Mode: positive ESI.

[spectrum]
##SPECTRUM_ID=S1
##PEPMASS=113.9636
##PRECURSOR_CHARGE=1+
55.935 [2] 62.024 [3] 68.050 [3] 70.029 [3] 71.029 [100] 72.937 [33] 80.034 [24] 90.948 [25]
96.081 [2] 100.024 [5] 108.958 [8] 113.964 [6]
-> Probably not a sample metabolite as such: iron adduct ion, FeC2H4NO+. A better scan would help confirm this. It comes off at 26 s.

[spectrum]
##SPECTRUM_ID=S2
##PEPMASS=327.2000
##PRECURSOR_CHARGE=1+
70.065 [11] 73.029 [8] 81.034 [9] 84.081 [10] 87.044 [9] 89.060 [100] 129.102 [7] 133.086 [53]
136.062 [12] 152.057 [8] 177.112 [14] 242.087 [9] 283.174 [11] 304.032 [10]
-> Small ions: 136.062 C5H6N5+, 133.086 C6H13O3+, 129.102 C6H13N2O+, 89.060 C4H9O2+, 87.044 C4H7O2+, 84.081 C5H10N+, 81.034 C5H5O+, 73.029 C3H5O2+, 70.065 C4H8N+. Commonly read as 133.086 (polyethylene glycol unit), 89.060 (polyethylene glycol unit), though other structures fit. It comes off at 27 s.

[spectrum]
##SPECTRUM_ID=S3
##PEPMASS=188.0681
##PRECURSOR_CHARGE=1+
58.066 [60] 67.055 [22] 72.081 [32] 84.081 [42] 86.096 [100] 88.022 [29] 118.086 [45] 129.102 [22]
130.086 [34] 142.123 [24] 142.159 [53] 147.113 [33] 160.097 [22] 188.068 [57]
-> Small ions: 84.081 C5H10N+, 67.055 C5H7+, 58.066 C3H8N+. Commonly read as 84.081 (lysine or pipecolate immonium), though other structures fit. It comes off at 32 s.

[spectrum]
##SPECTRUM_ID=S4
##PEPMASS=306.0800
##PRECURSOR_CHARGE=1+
73.029 [4] 86.097 [4] 97.028 [3] 107.049 [5][C7H7O+] 112.051 [3] 122.027 [3] 136.062 [9][C5H6N5+] 152.057 [10][C5H6N5O+]
164.920 [3] 167.070 [5] 173.128 [7] 174.039 [100][C5H5N5NaO+] 264.998 [3] 306.079 [20][precursor]
-> Tentatively Guanosine, Nc1nc2c(ncn2C2OC(CO)C(O)C2O)c(=O)[nH]1 (C10H13N5O5, [M+Na]+). It comes off at 24 s.
Candidates for C10H13N5O5 [M+Na]+, with the chance of each: Guanosine, Nc1nc2c(ncn2C2OC(CO)C(O)C2O)c(=O)[nH]1, p=58%; Crotonoside, Nc1nc(O)nc2c1ncn2C1OC(CO)C(O)C1O, p=3%; not listed, p=39%

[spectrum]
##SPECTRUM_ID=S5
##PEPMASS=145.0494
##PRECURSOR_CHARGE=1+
57.034 [6][C3H5O+] 69.034 [7][C4H5O+] 71.049 [32][C4H7O+] 81.034 [14][C5H5O+] 84.960 [76] 85.028 [14][C4H5O2+] 97.028 [7][C5H5O2+] 99.044 [100][C5H7O2+]
102.970 [21] 120.981 [12] 122.019 [66] 127.039 [25][C6H7O3+] 128.019 [8] 145.050 [31][precursor]
-> Tentative composition C6H9O4+. It comes off at 26 s.

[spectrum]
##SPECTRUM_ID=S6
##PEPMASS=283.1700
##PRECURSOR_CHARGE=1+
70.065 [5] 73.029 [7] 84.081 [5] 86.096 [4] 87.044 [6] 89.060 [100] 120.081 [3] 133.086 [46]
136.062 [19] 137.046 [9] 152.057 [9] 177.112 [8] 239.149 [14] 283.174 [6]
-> Small ions: 136.062 C5H6N5+, 133.086 C6H13O3+, 89.060 C4H9O2+, 87.044 C4H7O2+, 73.029 C3H5O2+, 70.065 C4H8N+. Commonly read as 136.062 (protonated adenine), 133.086 (polyethylene glycol unit), 89.060 (polyethylene glycol unit), though other structures fit. It comes off at 33 s.

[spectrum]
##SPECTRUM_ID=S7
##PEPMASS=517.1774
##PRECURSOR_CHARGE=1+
84.044 [53][C4H6NO+] 102.055 [44][C4H8NO2+] 130.050 [100][C5H8NO3+] 147.076 [37][C5H11N2O3+] 150.055 [16][C8H8NO2+] 168.065 [81][C8H10NO3+] 195.076 [19][C9H11N2O3+] 196.060 [48][C9H10NO4+]
213.087 [50][C9H13N2O4+] 241.082 [44][C10H13N2O5+] 259.092 [54][C10H15N2O6+] 342.129 [14][C14H20N3O7+] 453.161 [16][C19H25N4O9+] 471.172 [29][C19H27N4O10+]
-> Tentative composition C20H29N4O12+. It comes off at 22 s.

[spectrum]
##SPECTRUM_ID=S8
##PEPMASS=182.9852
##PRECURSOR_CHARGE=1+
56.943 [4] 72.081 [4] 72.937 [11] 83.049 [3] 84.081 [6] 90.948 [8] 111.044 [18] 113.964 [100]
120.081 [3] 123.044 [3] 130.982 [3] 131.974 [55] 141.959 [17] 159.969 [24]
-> Likely inorganic or metal-containing ion. It comes off at 32 s.

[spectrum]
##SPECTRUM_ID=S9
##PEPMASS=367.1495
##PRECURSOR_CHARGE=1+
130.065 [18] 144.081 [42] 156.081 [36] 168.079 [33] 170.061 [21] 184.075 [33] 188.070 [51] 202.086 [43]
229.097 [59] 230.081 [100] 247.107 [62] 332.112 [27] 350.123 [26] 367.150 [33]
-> Losses from the precursor: NH3 to 350.123, H2O + NH3 to 332.112. Tentative formulas, best first: C17H23N2O7+ (score 0.93, explains 95%). If right, neutral C17H22N2O7, [M+H]+. If C17H23N2O7+: assigned ions: 350.123 C17H20NO7+, 332.112 C17H18NO6+, 247.107 C13H15N2O3+, 230.081 C13H12NO3+, 229.097 C13H13N2O2+, 202.086 C12H12NO2+, 188.070 C11H10NO2+, 184.075 C12H10NO+, 170.061 C11H8NO+, 156.081 C11H10N+, 144.081 C10H10N+, 130.065 C9H8N+. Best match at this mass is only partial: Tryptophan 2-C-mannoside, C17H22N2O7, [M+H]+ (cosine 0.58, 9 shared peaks). It comes off at 30 s.

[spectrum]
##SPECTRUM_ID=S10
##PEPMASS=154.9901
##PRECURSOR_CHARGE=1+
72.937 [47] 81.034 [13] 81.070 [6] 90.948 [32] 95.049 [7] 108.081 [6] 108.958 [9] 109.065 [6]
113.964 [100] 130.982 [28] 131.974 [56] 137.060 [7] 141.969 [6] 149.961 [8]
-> Likely inorganic or metal-containing ion. It comes off at 34 s.

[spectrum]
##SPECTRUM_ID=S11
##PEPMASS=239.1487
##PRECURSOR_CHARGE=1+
73.029 [7][C3H5O2+] 84.081 [6] 86.096 [4] 87.044 [3] 89.060 [100][C4H9O2+ from *CCOCCO] 107.070 [4] 117.959 [3] 129.102 [4]
133.086 [39][C6H13O3+ from *CCOCCOCCO] 145.049 [6] 174.939 [3] 177.112 [4][C8H17O4+ from *CCOCCOCCOCCO] 195.123 [7][C8H19O5+] 239.147 [10][precursor]
-> [M+H]+ of C10H22O6, probably pentaethylene glycol, OCCOCCOCCOCCOCCO. Class: Organooxygen compounds. It comes off at 29 s.
Candidates for C10H22O6 [M+H]+, with the chance of each: pentaethylene glycol, OCCOCCOCCOCCOCCO, p=78%; not listed, p=22%

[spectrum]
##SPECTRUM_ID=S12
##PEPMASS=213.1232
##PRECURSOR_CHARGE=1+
70.065 [100][C4H8N+] 71.069 [2] 116.071 [26][C5H10NO2+] 136.062 [4] 172.943 [3] 190.953 [3] 203.051 [5] 213.123 [39][precursor]
-> Likely Pro-Pro, O=C(O)C1CCCN1C(=O)C1CCCN1 or a close isomer (C10H16N2O3, [M+H]+). It comes off at 22 s.
Candidates for C10H16N2O3 [M+H]+, with the chance of each: Pro-Pro, O=C(O)C1CCCN1C(=O)C1CCCN1, p=73%; not listed, p=27%

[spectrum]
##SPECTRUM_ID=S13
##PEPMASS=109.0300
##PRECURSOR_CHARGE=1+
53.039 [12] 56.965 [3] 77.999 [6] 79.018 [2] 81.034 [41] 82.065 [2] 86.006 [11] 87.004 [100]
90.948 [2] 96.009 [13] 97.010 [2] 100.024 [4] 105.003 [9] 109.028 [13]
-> Ion C6H5O2+, likely [M+H]+ of C6H4O2; structure open. Some main peaks are unassigned, so the spectrum may be mixed. It comes off at 32 s.

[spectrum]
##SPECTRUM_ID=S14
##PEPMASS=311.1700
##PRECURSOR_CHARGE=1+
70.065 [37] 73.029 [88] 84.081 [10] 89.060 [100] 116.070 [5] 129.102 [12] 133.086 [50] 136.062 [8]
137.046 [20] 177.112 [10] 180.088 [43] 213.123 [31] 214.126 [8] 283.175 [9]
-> Small ions: 136.062 C5H6N5+, 133.086 C6H13O3+, 116.070 C5H10NO2+, 89.060 C4H9O2+, 84.081 C5H10N+, 73.029 C3H5O2+, 70.065 C4H8N+. Commonly read as 133.086 (polyethylene glycol unit), 89.060 (polyethylene glycol unit), 70.065 (proline immonium), though other structures fit. It comes off at 35 s.

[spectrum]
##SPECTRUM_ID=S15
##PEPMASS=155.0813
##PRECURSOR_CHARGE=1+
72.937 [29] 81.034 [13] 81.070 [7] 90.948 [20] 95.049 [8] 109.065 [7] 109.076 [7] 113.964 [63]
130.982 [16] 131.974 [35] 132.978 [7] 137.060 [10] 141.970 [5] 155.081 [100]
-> Likely inorganic or metal-containing ion. It comes off at 27 s.

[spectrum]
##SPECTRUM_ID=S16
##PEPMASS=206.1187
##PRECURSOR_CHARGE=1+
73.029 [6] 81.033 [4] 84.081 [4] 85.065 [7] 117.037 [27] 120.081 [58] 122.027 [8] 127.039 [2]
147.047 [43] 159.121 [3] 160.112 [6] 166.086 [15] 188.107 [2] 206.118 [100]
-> Small ions: 160.112 C11H14N+, 120.081 C8H10N+, 85.065 C5H9O+, 84.081 C5H10N+, 81.033 C5H5O+, 73.029 C3H5O2+. Commonly read as 120.081 (phenylalanine immonium), though other structures fit. It comes off at 27 s.

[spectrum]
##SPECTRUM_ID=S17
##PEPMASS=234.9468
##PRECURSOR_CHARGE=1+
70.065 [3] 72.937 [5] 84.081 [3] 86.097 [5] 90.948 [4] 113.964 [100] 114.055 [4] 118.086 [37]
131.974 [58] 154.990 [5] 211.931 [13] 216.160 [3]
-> Likely inorganic or metal-containing ion. It comes off at 35 s.

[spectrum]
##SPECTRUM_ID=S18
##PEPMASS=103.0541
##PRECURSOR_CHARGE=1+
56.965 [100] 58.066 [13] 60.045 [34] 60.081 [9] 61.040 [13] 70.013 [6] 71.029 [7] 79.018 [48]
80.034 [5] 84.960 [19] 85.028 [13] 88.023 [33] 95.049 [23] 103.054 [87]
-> Ion formula C8H7+; adduct and structure open. A better scan would help confirm this. Some main peaks are unassigned, so the spectrum may be mixed. It comes off at 29 s.

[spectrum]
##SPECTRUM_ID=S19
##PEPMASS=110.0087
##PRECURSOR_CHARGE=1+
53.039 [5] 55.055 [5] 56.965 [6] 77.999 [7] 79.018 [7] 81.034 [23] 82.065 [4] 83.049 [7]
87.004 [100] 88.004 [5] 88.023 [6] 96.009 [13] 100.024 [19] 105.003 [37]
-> Probably not a sample metabolite as such: magnesium adduct ion, MgC3H4NO2+. It comes off at 24 s.

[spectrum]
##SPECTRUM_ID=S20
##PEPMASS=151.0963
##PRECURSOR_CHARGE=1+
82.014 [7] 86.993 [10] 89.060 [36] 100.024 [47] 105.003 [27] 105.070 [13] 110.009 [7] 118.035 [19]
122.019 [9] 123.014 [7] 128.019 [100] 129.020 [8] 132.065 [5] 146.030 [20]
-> Ion C6H15O4+, likely [M+H]+ of C6H14O4; structure open. Some main peaks are unassigned, so the spectrum may be mixed. It comes off at 33 s.

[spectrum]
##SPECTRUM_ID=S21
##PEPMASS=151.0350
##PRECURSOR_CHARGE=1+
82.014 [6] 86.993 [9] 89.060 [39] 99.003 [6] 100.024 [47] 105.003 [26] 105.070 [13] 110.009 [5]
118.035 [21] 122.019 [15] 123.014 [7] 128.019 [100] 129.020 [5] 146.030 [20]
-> Probably not a sample metabolite as such: magnesium adduct ion, MgC5H7N2O2+. It comes off at 34 s.

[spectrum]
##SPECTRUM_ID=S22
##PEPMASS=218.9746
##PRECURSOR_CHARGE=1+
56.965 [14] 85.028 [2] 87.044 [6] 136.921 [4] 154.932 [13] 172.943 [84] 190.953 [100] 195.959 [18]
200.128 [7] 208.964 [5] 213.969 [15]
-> Likely inorganic or metal-containing ion. It comes off at 31 s.

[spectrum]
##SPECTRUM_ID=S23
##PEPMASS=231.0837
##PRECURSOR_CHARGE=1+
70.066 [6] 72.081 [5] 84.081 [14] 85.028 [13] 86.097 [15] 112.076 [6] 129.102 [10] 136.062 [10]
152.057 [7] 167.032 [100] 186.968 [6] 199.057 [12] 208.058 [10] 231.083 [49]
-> Losses from the precursor: CH4O to 199.057. Small ions: 112.076 C6H10NO+, 84.081 C5H10N+, 72.081 C4H10N+, 70.066 C4H8N+. It comes off at 23 s.

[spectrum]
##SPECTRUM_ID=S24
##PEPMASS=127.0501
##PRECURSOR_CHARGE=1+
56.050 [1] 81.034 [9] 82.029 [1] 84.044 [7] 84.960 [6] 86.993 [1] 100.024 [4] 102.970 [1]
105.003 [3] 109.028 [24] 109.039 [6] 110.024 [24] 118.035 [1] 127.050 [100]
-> Ion formula C5H7N2O2+; adduct and structure open. A better scan would help confirm this. It comes off at 23 s.

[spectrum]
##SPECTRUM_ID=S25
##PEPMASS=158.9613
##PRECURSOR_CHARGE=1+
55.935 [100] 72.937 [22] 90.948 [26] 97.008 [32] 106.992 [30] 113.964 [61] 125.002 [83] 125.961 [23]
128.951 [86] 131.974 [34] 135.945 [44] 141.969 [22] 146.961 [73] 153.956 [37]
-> Likely inorganic or metal-containing ion. It comes off at 32 s.

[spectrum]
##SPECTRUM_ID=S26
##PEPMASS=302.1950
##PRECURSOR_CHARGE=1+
70.065 [9][C4H8N+] 72.081 [14][C4H10N+] 84.081 [15][C5H10N+] 86.096 [19][C5H12N+] 102.091 [70][C5H12NO+] 116.071 [23][C5H10NO2+] 123.117 [24][C9H15+] 129.102 [10]
145.049 [11][C6H9O4+] 159.113 [12] 162.076 [13][C6H12NO4+] 202.107 [50][C9H16NO4+] 274.905 [11] 302.196 [100][precursor]
-> Tentatively CC1(C)CC(O)CC(C)(C)N1CCOC(=O)CCC(=O)O or a related isomer (C15H27NO5, [M+H]+). It comes off at 34 s.
Candidates for C15H27NO5 [M+H]+, with the chance of each: CC1(C)CC(O)CC(C)(C)N1CCOC(=O)CCC(=O)O, p=35%; CC1(C)CC(OC(=O)CCC(=O)O)CC(C)(C)N1CCO, p=5%; CC1(C)CC(O)CC(C)(C)N1CCOC(=O)CCOC=O, p=3%; not listed, p=57%

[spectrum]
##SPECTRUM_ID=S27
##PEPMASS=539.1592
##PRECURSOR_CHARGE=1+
152.032 [19][C5H7NNaO3+] 192.063 [21][C8H11NNaO3+] 219.074 [6][C9H12N2NaO3+] 236.053 [7][C9H11NNaO5+] 263.063 [22] 275.100 [7] 281.074 [20] 299.084 [6]
303.094 [10] 321.106 [16] 410.117 [13][C15H21N3NaO9+] 450.148 [13][C18H25N3NaO9+] 494.139 [6][C19H25N3NaO11+] 539.159 [100][precursor]
-> Tentative composition C20H28N4NaO12+. It comes off at 24 s.

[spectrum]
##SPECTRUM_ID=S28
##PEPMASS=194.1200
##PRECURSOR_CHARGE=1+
58.066 [12][C3H8N+] 70.065 [1][C4H8N+] 85.028 [4][C4H5O2+] 86.096 [2][C5H12N+] 89.060 [17] 107.049 [2][C7H7O+] 118.086 [2][C5H12NO2+] 121.064 [1]
121.088 [2] 133.086 [4] 135.044 [33][C8H7O2+] 136.076 [1][C8H10NO+] 170.973 [1] 194.117 [100][precursor]
-> Ion C11H16NO2+, likely [M+H]+ of C11H15NO2; structure open. It comes off at 28 s.
Candidates for C11H15NO2 [M+H]+, with the chance of each: Butyl 4-aminobenzoate, CCCCOC(=O)c1ccc(N)cc1, p=20%; pentyl pyridine-4-carboxylate, CCCCCOC(=O)c1ccncc1, p=4%; not listed, p=76%

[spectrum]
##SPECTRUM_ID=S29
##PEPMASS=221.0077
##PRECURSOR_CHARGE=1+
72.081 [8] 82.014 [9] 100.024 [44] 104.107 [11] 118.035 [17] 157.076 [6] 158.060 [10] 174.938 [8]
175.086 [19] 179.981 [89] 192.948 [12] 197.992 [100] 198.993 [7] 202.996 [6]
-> Unknown. It comes off at 26 s.

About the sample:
Source given for the study: environmental samples
Instrument: Q Exactive
Preparation in this study: C18 reversed-phase UHPLC on a Thermo Q Exactive, positive-mode data-dependent LC-MS/MS.
Method: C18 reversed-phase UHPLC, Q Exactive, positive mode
Title: EMP 500 Metabolomics
Keywords: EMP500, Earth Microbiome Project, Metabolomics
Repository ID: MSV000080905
